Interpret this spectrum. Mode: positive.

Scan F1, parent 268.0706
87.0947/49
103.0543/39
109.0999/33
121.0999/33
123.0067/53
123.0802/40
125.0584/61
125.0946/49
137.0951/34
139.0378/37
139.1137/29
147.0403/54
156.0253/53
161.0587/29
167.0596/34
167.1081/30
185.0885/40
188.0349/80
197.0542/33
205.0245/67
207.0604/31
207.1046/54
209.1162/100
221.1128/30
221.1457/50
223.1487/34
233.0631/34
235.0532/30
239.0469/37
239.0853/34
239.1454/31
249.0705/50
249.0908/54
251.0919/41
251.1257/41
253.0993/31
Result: Fragments with one fitting formula: 103.0543 C8H7+. No formula scored well. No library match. It comes off at 116 s.
